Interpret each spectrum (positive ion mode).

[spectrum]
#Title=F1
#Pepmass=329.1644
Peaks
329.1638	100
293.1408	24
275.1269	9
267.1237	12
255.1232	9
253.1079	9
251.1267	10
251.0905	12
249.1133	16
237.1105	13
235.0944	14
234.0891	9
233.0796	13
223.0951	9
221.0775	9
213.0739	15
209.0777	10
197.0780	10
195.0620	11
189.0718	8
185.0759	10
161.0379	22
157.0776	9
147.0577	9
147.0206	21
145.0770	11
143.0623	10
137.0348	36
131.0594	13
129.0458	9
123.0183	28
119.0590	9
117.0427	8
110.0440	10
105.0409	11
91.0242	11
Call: Probably not a sample metabolite as such: calcium adduct ion, CaC16H28NO2Na+. (p = 0.52). RT 3.6 min.

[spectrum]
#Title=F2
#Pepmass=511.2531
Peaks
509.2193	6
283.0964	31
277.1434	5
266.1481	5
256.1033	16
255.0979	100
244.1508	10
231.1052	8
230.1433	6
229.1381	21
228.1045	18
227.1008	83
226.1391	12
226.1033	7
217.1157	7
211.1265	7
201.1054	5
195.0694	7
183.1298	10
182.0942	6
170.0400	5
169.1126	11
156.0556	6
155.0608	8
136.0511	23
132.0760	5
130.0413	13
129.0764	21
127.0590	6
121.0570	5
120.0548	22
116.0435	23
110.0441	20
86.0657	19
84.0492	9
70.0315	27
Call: Small ions: 156.0556 C9H6N3+. RT 3.6 min.

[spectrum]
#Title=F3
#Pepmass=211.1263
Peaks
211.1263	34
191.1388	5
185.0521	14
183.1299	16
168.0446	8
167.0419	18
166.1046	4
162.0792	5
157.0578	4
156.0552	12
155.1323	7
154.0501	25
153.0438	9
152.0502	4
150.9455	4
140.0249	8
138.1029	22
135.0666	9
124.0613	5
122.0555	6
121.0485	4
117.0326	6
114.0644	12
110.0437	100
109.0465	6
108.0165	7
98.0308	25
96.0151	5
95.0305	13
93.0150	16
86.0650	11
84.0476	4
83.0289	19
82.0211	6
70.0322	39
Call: Unassigned. RT 3.7 min.

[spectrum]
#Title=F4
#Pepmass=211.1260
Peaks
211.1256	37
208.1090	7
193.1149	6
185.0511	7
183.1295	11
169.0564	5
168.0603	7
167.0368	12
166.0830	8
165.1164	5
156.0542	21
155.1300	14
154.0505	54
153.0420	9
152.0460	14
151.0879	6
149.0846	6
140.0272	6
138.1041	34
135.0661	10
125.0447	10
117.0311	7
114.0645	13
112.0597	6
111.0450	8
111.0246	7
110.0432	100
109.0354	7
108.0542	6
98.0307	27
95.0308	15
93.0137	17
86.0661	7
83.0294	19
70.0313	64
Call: Unknown. RT 3.7 min.

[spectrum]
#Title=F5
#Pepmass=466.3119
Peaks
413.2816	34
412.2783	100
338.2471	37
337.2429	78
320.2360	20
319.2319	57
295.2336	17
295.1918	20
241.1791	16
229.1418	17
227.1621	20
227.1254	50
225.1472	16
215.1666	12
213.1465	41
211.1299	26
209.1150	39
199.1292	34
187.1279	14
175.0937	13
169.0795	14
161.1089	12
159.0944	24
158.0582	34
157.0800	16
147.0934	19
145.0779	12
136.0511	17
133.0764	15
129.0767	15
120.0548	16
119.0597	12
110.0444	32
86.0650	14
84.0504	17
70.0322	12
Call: Neutral losses: 3 H2O to 412.2783. Small ions: 133.0764 C8H9N2+, 119.0597 C7H7N2+. RT 3.9 min.

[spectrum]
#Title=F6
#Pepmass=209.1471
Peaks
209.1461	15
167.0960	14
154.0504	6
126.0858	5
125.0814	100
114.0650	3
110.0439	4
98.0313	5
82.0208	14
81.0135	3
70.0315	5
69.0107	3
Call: Not annotated. RT 4.0 min.

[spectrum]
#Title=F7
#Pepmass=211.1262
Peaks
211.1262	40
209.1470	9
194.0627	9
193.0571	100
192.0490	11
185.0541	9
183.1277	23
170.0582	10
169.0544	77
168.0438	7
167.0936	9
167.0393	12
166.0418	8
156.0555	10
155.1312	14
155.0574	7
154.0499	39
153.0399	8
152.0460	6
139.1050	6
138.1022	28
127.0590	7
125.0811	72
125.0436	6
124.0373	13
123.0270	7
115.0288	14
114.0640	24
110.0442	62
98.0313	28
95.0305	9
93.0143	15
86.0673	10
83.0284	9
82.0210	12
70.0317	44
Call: No annotation. RT 4.0 min.

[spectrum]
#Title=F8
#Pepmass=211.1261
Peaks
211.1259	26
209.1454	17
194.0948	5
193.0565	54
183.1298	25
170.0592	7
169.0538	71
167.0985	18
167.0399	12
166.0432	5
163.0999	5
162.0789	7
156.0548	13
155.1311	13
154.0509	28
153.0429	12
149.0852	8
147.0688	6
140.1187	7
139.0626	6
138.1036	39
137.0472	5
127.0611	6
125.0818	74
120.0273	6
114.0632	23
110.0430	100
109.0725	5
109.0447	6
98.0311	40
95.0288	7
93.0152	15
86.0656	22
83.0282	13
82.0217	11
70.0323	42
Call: No confident match or formula. RT 4.1 min.

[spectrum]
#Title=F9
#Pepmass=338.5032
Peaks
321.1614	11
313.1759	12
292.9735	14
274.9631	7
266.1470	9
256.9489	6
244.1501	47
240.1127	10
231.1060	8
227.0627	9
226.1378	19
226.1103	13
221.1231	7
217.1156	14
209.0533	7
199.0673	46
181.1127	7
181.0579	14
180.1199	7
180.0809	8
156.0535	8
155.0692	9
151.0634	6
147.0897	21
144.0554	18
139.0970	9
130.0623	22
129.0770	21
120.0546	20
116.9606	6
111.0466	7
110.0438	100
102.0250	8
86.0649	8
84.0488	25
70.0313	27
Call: No confident match or formula. RT 4.1 min.

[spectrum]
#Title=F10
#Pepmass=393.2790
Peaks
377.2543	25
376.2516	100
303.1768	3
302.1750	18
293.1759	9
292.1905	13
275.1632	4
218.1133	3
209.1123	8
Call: Neutral losses: NH3 to 376.2516. Tentative formulas, best first: C19H41N2O4S+ (39% of fragment height). RT 4.4 min.

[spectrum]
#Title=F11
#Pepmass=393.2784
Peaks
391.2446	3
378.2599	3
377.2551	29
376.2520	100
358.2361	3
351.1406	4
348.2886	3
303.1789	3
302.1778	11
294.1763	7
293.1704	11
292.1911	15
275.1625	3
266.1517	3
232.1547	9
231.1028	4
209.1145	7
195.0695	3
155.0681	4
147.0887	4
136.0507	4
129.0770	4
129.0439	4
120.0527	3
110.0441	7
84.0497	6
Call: Neutral losses: NH3 to 376.2520. Tentative formulas, best first: C19H41N2O4S+ (38% of fragment height). RT 4.5 min.

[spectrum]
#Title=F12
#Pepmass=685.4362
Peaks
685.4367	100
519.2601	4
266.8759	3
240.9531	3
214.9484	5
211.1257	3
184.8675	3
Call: Ion formula probably C42H63NaO4P+. Another ion of the same compound would help confirm this. RT 6.4 min.

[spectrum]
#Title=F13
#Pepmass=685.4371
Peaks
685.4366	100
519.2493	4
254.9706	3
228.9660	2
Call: Ion formula C42H63NaO4P+; adduct and structure open. Another ion of the same compound would help confirm this. RT 6.5 min.

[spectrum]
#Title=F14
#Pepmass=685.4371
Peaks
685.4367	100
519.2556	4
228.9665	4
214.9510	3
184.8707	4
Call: Ion formula probably C42H63NaO4P+. Another ion of the same compound would help confirm this. RT 6.5 min.

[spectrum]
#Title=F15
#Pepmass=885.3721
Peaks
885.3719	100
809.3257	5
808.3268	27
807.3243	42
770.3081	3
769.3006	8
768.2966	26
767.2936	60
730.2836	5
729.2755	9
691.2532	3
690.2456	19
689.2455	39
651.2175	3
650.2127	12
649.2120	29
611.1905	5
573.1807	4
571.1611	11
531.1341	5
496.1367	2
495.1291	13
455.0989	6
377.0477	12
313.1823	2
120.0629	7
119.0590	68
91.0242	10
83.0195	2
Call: Ion formula probably C42H61O20+. Another ion of the same compound would help confirm this. RT 6.6 min.

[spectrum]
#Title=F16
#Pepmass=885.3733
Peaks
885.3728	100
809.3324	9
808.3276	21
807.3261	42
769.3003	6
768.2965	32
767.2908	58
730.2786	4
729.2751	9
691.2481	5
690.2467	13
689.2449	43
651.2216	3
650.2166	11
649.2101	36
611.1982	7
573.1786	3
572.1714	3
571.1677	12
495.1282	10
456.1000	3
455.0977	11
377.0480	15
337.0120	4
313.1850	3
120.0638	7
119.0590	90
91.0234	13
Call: Ion formula probably C42H61O20+. Another ion of the same compound would help confirm this. RT 6.6 min.

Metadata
Sample origin: Paenibacillus
Acquired on: impact HD
Study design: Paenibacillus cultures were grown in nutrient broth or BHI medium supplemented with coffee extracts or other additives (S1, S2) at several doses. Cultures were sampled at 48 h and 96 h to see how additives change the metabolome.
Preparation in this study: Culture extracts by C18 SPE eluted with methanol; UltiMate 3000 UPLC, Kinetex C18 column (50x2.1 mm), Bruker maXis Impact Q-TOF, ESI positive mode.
Time: 48 h
Material: bacterial culture extract
Treatment: coffee extract
Medium: Nutrient Broth
Study: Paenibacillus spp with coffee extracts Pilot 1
Keywords: Paenibacillus, Coffee
